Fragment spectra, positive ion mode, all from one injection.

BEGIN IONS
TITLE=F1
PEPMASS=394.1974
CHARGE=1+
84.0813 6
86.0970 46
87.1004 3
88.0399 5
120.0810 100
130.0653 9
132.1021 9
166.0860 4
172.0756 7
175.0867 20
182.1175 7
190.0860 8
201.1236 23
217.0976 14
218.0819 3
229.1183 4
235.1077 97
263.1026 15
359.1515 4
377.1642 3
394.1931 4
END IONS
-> Likely formula C19H27N3O6 ([M+H]+, ion C19H28N3O6+). Likely class: Polypeptides. Estimated probability 0.98. Eluted at 4.7 min.
Peak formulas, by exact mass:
- 394.1931 = precursor
- 263.1026 = C13H15N2O4+
- 235.1077 = C12H15N2O3+
- 217.0976 = C12H13N2O2+
- 201.1236 = C9H17N2O3+
- 190.0860 = C11H12NO2+
- 182.1175 = C10H16NO2+
- 175.0867 = C10H11N2O+
- 172.0756 = C11H10NO+
- 166.0860 = C9H12NO2+
- 132.1021 = C6H14NO2+
- 130.0653 = C9H8N+
- 120.0810 = C8H10N+
- 88.0399 = C3H6NO2+
- 86.0970 = C5H12N+
- 84.0813 = C5H10N+
Candidates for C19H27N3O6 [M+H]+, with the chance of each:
- Asp-Phe-Leu, CC(C)CC(NC(=O)C(Cc1ccccc1)NC(=O)C(N)CC(=O)O)C(=O)O 30%
- Asp-Phe-Ile, CCC(C)C(NC(=O)C(Cc1ccccc1)NC(=O)C(N)CC(=O)O)C(=O)O 18%
- other 52%

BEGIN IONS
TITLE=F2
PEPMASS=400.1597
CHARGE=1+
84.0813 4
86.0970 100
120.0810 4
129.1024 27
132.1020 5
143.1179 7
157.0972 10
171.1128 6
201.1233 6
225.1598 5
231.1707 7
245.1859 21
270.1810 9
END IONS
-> Fragments with one fitting formula: 171.1128 C8H15N2O2+, 157.0972 C7H13N2O2+, 143.1179 C7H15N2O+, 129.1024 C6H13N2O+, 86.0970 C5H12N+. Possible markers: 86.0970 (leucine or isoleucine immonium). Eluted at 4.8 min.

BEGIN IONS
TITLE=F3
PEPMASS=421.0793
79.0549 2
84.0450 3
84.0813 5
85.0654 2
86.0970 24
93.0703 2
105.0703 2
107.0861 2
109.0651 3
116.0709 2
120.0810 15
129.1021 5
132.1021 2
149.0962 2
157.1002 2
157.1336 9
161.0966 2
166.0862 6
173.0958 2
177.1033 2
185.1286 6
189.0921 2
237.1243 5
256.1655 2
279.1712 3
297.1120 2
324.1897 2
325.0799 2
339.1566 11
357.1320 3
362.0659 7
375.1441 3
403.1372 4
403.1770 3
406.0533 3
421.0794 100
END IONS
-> Fragments with one fitting formula: 157.1336 C8H17N2O+, 149.0962 C10H13O+, 132.1021 C6H14NO2+, 129.1021 C6H13N2O+, 120.0810 C8H10N+, 116.0709 C5H10NO2+, 109.0651 C7H9O+, 107.0861 C8H11+, 105.0703 C8H9+, 93.0703 C7H9+, 86.0970 C5H12N+, 85.0654 C5H9O+, 84.0813 C5H10N+, 84.0450 C4H6NO+, 79.0549 C6H7+. Possible markers: 120.0810 (phenylalanine immonium), 86.0970 (leucine or isoleucine immonium), 84.0813 (lysine or pipecolate immonium). Eluted at 4.8 min.

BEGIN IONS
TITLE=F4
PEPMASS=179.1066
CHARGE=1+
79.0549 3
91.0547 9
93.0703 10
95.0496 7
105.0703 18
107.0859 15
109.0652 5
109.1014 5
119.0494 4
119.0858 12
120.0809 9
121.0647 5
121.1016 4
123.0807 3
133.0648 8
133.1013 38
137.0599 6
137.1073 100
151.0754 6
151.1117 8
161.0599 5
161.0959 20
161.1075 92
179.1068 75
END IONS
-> The ion is C11H15O2+. Eluted at 4.8 min.

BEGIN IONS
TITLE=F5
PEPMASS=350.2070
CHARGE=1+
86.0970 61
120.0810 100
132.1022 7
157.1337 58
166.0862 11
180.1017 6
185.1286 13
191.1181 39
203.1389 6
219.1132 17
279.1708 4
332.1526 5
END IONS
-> Tentatively Ala-Phe-Ile, CCC(C)C(NC(=O)C(Cc1ccccc1)NC(=O)C(C)N)C(=O)O or a related isomer (C18H27N3O4, [M+H]+). Estimated probability 0.51. Eluted at 4.8 min.
Peak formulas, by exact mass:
- 219.1132 = C12H15N2O2+
- 203.1389 = C9H19N2O3+
- 191.1181 = C11H15N2O+
- 185.1286 = C9H17N2O2+
- 180.1017 = C10H14NO2+
- 166.0862 = C9H12NO2+
- 157.1337 = C8H17N2O+
- 132.1022 = C6H14NO2+
- 120.0810 = C8H10N+
- 86.0970 = C5H12N+
Candidates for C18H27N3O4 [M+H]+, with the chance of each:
- Ala-Phe-Leu, CC(C)CC(NC(=O)C(Cc1ccccc1)NC(=O)C(C)N)C(=O)O 16%
- Ala-Phe-Ile, CCC(C)C(NC(=O)C(Cc1ccccc1)NC(=O)C(C)N)C(=O)O 12%
- other 72%

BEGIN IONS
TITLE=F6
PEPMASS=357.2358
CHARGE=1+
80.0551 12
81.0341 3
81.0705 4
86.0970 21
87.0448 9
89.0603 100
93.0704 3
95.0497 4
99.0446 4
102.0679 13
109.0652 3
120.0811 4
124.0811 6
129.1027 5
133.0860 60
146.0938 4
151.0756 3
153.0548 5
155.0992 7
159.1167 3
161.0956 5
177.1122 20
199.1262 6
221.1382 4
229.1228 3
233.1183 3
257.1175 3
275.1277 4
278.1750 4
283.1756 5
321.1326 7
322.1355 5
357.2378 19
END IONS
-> Fragments with one fitting formula: 133.0860 C6H13O3+, 89.0603 C4H9O2+, 87.0448 C4H7O2+, 86.0970 C5H12N+. Possible markers: 133.0860 (polyethylene glycol unit), 89.0603 (polyethylene glycol unit), 86.0970 (leucine or isoleucine immonium). Eluted at 4.8 min.

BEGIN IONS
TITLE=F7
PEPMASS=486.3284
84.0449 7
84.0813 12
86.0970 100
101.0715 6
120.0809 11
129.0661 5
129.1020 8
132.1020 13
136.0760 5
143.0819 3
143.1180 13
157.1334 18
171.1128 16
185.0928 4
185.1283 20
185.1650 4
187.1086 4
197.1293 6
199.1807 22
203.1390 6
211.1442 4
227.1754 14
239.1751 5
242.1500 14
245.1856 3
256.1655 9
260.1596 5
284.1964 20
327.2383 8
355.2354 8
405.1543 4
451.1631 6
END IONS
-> Likely formula C23H43N5O6 ([M+H]+, ion C23H44N5O6+). Estimated probability 0.81. Eluted at 4.8 min.
Peak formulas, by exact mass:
- 355.2354 = C17H31N4O4+
- 327.2383 = C16H31N4O3+
- 284.1964 = C14H26N3O3+
- 256.1655 = C12H22N3O3+
- 242.1500 = C11H20N3O3+
- 239.1751 = C13H23N2O2+
- 227.1754 = C12H23N2O2+
- 203.1390 = C9H19N2O3+
- 199.1807 = C11H23N2O+
- 197.1293 = C10H17N2O2+
- 185.1650 = C10H21N2O+
- 185.1283 = C9H17N2O2+
- 185.0928 = C8H13N2O3+
- 171.1128 = C8H15N2O2+
- 157.1334 = C8H17N2O+
- 143.1180 = C7H15N2O+
- 136.0760 = C8H10NO+
- 132.1020 = C6H14NO2+
- 129.1020 = C6H13N2O+
- 129.0661 = C5H9N2O2+
- 120.0809 = C8H10N+
- 101.0715 = C4H9N2O+
- 86.0970 = C5H12N+
- 84.0813 = C5H10N+
- 84.0449 = C4H6NO+

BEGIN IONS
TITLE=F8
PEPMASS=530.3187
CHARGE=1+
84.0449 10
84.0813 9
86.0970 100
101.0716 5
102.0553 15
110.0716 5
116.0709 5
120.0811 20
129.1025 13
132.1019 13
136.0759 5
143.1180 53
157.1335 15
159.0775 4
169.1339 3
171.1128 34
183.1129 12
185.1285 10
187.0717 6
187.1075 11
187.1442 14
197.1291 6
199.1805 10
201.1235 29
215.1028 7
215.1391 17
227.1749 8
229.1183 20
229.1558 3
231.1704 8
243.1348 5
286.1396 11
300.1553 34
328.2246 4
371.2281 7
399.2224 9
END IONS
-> Likely formula C24H43N5O8 ([M+H]+, ion C24H44N5O8+). Estimated probability 0.82. Eluted at 4.9 min.
Peak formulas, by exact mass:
- 371.2281 = C17H31N4O5+
- 300.1553 = C13H22N3O5+
- 286.1396 = C12H20N3O5+
- 243.1348 = C11H19N2O4+
- 231.1704 = C11H23N2O3+
- 229.1183 = C10H17N2O4+
- 227.1749 = C12H23N2O2+
- 215.1391 = C10H19N2O3+
- 215.1028 = C9H15N2O4+
- 201.1235 = C9H17N2O3+
- 199.1805 = C11H23N2O+
- 197.1291 = C10H17N2O2+
- 187.1442 = C9H19N2O2+
- 187.1075 = C8H15N2O3+
- 187.0717 = C7H11N2O4+
- 185.1285 = C9H17N2O2+
- 183.1129 = C9H15N2O2+
- 171.1128 = C8H15N2O2+
- 157.1335 = C8H17N2O+
- 143.1180 = C7H15N2O+
- 136.0759 = C8H10NO+
- 132.1019 = C6H14NO2+
- 129.1025 = C6H13N2O+
- 120.0811 = C8H10N+
- 116.0709 = C5H10NO2+
- 110.0716 = C5H8N3+
- 102.0553 = C4H8NO2+
- 101.0716 = C4H9N2O+
- 86.0970 = C5H12N+
- 84.0813 = C5H10N+
- 84.0449 = C4H6NO+

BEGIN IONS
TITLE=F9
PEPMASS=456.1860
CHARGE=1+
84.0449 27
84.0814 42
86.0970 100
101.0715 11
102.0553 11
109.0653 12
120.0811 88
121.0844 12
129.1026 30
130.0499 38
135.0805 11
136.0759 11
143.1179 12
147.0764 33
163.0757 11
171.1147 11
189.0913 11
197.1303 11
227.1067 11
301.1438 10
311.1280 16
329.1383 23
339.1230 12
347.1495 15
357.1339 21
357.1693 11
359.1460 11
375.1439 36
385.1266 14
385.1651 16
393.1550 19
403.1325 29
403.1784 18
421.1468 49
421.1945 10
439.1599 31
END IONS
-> Ion formula probably C21H30NO10+. Estimated probability 0.87. Eluted at 4.9 min.
Peak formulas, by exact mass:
- 439.1599 = C21H27O10+ loss of NH3
- 393.1550 = C20H25O8+ loss of CH5NO2
- 375.1439 = C20H23O7+ loss of CH7NO3
- 357.1339 = C20H21O6+ loss of CH9NO4
- 347.1495 = C19H23O6+
- 339.1230 = C20H19O5+
- 329.1383 = C19H21O5+
- 311.1280 = C19H19O4+
- 301.1438 = C18H21O4+
- 227.1067 = C15H15O2+
- 189.0913 = C12H13O2+
- 163.0757 = C10H11O2+
- 135.0805 = C9H11O+
- 109.0653 = C7H9O+

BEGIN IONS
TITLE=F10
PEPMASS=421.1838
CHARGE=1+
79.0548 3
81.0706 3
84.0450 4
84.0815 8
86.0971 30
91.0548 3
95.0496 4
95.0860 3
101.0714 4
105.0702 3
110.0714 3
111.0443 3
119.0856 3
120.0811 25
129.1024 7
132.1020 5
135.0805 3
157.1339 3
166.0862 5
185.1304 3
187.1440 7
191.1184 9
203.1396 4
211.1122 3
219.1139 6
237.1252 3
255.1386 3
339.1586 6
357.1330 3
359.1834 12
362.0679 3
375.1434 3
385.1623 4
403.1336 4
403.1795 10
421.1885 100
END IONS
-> Losses from the precursor: 2 H2O to 385.1623. Fragments with one fitting formula: 157.1339 C8H17N2O+, 135.0805 C9H11O+, 132.1020 C6H14NO2+, 129.1024 C6H13N2O+, 120.0811 C8H10N+, 119.0856 C9H11+, 111.0443 C6H7O2+, 110.0714 C5H8N3+, 105.0702 C8H9+, 101.0714 C4H9N2O+, 95.0860 C7H11+, 95.0496 C6H7O+, 91.0548 C7H7+, 86.0971 C5H12N+, 84.0815 C5H10N+, 84.0450 C4H6NO+, 81.0706 C6H9+, 79.0548 C6H7+. Possible markers: 120.0811 (phenylalanine immonium), 86.0971 (leucine or isoleucine immonium), 84.0815 (lysine or pipecolate immonium). Eluted at 4.9 min.

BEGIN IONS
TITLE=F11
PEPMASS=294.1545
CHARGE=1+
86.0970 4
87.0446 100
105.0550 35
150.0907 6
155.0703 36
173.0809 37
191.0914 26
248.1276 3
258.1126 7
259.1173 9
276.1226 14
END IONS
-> Tentatively 3R-[3R-(3R-Hydroxybutyryloxy)-butyryloxy)buteric acid, CC(O)CC(=O)OC(C)CC(=O)OC(C)CC(=O)O (C12H20O7, [M+NH4]+). Likely class: Carboxylic acids and derivatives. Estimated probability 0.69. Eluted at 4.9 min.
Peak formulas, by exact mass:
- 259.1173 = C12H19O6+ loss of H2O + NH3
- 191.0914 = C8H15O5+
- 173.0809 = C8H13O4+
- 155.0703 = C8H11O3+
- 150.0907 = C9H12NO+
- 105.0550 = C4H9O3+
- 87.0446 = C4H7O2+
Candidates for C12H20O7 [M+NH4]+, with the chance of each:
- 3R-[3R-(3R-Hydroxybutyryloxy)-butyryloxy)buteric acid, CC(O)CC(=O)OC(C)CC(=O)OC(C)CC(=O)O 69%
- other 31%

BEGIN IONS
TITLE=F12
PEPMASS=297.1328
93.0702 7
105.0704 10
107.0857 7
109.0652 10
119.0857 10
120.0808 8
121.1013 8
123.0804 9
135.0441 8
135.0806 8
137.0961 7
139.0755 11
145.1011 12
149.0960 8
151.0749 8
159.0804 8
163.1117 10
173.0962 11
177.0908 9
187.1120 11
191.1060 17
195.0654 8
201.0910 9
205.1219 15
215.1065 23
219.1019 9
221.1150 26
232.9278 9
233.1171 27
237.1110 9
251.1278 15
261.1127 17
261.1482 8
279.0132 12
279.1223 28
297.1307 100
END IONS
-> Losses from the precursor: H2O to 279.1223, 2 H2O to 261.1127, CH2O2 to 251.1278, CH2O2 + H2O to 233.1171. Fragments with one fitting formula: 163.1117 C11H15O+, 149.0960 C10H13O+, 145.1011 C11H13+, 137.0961 C9H13O+, 135.0806 C9H11O+, 123.0804 C8H11O+, 121.1013 C9H13+, 120.0808 C8H10N+, 119.0857 C9H11+, 109.0652 C7H9O+, 107.0857 C8H11+, 105.0704 C8H9+, 93.0702 C7H9+. Possible markers: 120.0808 (phenylalanine immonium). Eluted at 4.9 min.

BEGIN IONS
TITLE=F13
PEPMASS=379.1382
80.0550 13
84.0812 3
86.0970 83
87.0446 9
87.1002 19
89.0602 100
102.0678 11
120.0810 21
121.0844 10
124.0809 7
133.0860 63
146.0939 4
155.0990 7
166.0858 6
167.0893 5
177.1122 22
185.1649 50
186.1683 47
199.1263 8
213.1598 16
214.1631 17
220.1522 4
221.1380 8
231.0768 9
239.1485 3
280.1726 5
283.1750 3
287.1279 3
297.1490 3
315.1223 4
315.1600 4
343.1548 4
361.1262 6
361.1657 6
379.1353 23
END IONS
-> Fragments with one fitting formula: 133.0860 C6H13O3+, 120.0810 C8H10N+, 89.0602 C4H9O2+, 87.0446 C4H7O2+, 86.0970 C5H12N+. Possible markers: 133.0860 (polyethylene glycol unit), 120.0810 (phenylalanine immonium), 89.0602 (polyethylene glycol unit). Eluted at 5.0 min.

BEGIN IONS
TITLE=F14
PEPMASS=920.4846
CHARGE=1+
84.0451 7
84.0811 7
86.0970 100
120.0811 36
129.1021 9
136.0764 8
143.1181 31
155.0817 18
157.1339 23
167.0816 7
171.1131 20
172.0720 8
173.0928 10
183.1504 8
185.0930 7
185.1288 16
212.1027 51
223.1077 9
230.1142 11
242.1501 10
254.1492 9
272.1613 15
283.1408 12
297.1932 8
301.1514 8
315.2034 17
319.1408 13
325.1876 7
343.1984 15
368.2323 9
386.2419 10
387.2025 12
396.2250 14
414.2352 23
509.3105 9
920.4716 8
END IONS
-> Fragments with one fitting formula: 173.0928 C7H13N2O3+, 172.0720 C6H10N3O3+, 171.1131 C8H15N2O2+, 167.0816 C8H11N2O2+, 157.1339 C8H17N2O+, 155.0817 C7H11N2O2+, 143.1181 C7H15N2O+, 136.0764 C8H10NO+, 129.1021 C6H13N2O+, 120.0811 C8H10N+, 86.0970 C5H12N+, 84.0811 C5H10N+, 84.0451 C4H6NO+. Possible markers: 120.0811 (phenylalanine immonium), 86.0970 (leucine or isoleucine immonium). Eluted at 5.0 min.

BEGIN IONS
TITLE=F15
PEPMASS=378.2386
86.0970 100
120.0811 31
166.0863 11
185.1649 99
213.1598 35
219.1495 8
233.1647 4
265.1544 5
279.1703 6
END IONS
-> Tentatively Ile-Val-Phe, CCC(C)C(N)C(=O)NC(C(=O)NC(Cc1ccccc1)C(=O)O)C(C)C or a related isomer (C20H31N3O4, [M+H]+). Likely class: Polypeptides. Estimated probability 0.52. Eluted at 5.0 min.
Peak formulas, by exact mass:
- 279.1703 = C15H23N2O3+ loss of C5H9NO
- 265.1544 = C14H21N2O3+
- 233.1647 = C14H21N2O+
- 219.1495 = C13H19N2O+
- 213.1598 = C11H21N2O2+
- 185.1649 = C10H21N2O+
- 166.0863 = C9H12NO2+
- 120.0811 = C8H10N+
- 86.0970 = C5H12N+
Candidates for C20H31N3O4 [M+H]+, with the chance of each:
- Ile-Val-Phe, CCC(C)C(N)C(=O)NC(C(=O)NC(Cc1ccccc1)C(=O)O)C(C)C 13%
- Leu-Val-Phe, CC(C)CC(N)C(=O)NC(C(=O)NC(Cc1ccccc1)C(=O)O)C(C)C 10%
- Val-Leu-Phe, CC(C)CC(NC(=O)C(N)C(C)C)C(=O)NC(Cc1ccccc1)C(=O)O 7%
- Val-Ile-Phe, CCC(C)C(NC(=O)C(N)C(C)C)C(=O)NC(Cc1ccccc1)C(=O)O 6%
- other 64%

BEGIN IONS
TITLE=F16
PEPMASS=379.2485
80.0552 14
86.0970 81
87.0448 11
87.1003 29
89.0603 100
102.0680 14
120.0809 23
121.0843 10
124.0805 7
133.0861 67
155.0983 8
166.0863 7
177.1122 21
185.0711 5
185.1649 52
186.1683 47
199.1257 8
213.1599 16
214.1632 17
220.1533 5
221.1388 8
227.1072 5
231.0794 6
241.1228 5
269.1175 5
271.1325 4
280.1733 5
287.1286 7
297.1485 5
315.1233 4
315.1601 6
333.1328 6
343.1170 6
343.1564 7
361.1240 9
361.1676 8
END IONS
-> Fragments with one fitting formula: 133.0861 C6H13O3+, 120.0809 C8H10N+, 89.0603 C4H9O2+, 86.0970 C5H12N+. Possible markers: 133.0861 (polyethylene glycol unit), 120.0809 (phenylalanine immonium), 89.0603 (polyethylene glycol unit). Eluted at 5.0 min.

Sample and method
Source given for the study: environmental samples
Mass spectrometer: Q Exactive
Sample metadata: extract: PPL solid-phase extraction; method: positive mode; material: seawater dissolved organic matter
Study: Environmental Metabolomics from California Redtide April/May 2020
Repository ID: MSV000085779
